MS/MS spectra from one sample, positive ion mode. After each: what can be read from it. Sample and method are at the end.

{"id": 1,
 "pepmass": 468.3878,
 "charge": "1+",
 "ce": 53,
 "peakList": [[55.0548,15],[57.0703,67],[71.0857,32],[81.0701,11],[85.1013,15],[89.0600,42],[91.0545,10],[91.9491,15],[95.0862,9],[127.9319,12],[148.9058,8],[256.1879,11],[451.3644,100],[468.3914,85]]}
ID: Tentatively Hexaethylene glycol monododecyl ether, CCCCCCCCCCCCOCCOCCOCCOCCOCCOCCO or a related isomer (C24H50O7, [M+NH4]+). Estimated probability 0.67. tR 1.0 min.
Peak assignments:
468.3914 C24H54NO7+ (precursor)
451.3644 C24H51O7+
95.0862 C7H11+
91.0545 C7H7+
85.1013 C6H13+
81.0701 C6H9+
71.0857 C5H11+
57.0703 C4H9+
55.0548 C4H7+
Structure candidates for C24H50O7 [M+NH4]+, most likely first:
Hexaethylene glycol monododecyl ether, CCCCCCCCCCCCOCCOCCOCCOCCOCCOCCO, p=67%
not listed, p=33%

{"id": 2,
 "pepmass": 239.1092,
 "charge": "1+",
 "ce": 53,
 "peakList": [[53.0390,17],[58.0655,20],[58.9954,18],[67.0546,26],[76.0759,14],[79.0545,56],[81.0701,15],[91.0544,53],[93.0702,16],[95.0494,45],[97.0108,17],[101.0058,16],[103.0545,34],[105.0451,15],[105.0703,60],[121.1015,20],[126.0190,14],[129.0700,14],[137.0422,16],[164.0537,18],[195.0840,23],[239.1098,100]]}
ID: No confident match or formula. tR 1.0 min.

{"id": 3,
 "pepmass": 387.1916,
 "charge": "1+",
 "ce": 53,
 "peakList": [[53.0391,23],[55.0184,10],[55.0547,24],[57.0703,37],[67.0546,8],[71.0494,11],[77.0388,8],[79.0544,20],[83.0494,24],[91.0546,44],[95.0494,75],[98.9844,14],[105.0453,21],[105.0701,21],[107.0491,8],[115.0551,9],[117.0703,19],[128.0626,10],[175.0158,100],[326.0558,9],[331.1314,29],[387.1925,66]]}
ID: Tentative composition C21H32KO4+. Another ion of the same compound would help confirm this. Estimated probability 0.64. tR 1.0 min.
Peak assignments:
387.1925 C21H32KO4+ (precursor)
331.1314 C17H24KO4+
175.0158 C8H8KO2+
117.0703 C9H9+
115.0551 C9H7+
107.0491 C7H7O+
105.0701 C8H9+
98.9844 C2H4KO2+
95.0494 C6H7O+
91.0546 C7H7+
83.0494 C5H7O+
79.0544 C6H7+
77.0388 C6H5+
71.0494 C4H7O+
67.0546 C5H7+
57.0703 C4H9+
55.0547 C4H7+
55.0184 C3H3O+
53.0391 C4H5+

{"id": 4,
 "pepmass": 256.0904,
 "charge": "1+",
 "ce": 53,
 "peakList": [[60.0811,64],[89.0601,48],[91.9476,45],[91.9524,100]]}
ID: Tentative composition C13H17ClNO2+. What was isolated is the M+2 isotope of that ion. The spectrum may be mixed. tR 1.0 min.

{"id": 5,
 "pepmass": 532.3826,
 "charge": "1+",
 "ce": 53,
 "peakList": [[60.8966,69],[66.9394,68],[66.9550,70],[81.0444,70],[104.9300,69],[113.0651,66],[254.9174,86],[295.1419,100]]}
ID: Tentative composition C28H54NO8+. This scan alone may not settle the call. Much of the strong signal is not assigned to this ion. tR 1.0 min.

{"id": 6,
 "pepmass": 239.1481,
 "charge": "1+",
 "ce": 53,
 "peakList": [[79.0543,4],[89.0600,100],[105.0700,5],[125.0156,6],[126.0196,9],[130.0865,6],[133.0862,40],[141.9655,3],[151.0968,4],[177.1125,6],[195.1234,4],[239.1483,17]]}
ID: Likely pentaethylene glycol, OCCOCCOCCOCCOCCO (C10H22O6, [M+H]+). Estimated probability 0.88. tR 1.0 min.
Peak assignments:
239.1483 C10H23O6+ (precursor)
195.1234 C8H19O5+
177.1125 C8H17O4+
133.0862 C6H13O3+
105.0700 C8H9+
89.0600 C4H9O2+
79.0543 C6H7+
Structure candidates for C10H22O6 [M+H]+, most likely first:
pentaethylene glycol, OCCOCCOCCOCCOCCO, p=88%
not listed, p=12%

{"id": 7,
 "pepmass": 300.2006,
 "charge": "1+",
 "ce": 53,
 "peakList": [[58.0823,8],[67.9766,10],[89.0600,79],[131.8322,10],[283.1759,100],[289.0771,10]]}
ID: Tentatively Hexaethylene glycol, OCCOCCOCCOCCOCCOCCO (C12H26O7, [M+NH4]+). Likely class: Organooxygen compounds. This scan alone may not settle the call. Estimated probability 0.59. tR 1.1 min.
Peak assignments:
283.1759 C12H27O7+
89.0600 C4H9O2+
Structure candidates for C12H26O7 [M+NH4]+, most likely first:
Hexaethylene glycol, OCCOCCOCCOCCOCCOCCO, p=59%
not listed, p=41%

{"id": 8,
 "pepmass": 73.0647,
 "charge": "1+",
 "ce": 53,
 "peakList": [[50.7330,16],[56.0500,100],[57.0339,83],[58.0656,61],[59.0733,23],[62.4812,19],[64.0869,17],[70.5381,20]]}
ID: Ion C4H9O+, likely [M+H]+ of C4H8O; structure open. Much of the strong signal is not assigned to this ion. tR 1.1 min.

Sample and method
Sample origin: Rattus norvegicus
Instrument: Thermo Q Exactive Orbitrap
Study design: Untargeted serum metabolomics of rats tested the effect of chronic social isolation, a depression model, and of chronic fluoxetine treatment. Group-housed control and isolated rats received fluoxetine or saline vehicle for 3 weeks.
Run details: dose: 15 mg/kg/day; material: serum; time: 3 weeks treatment; health: chronic social isolation (depression model); treatment: fluoxetine
Study: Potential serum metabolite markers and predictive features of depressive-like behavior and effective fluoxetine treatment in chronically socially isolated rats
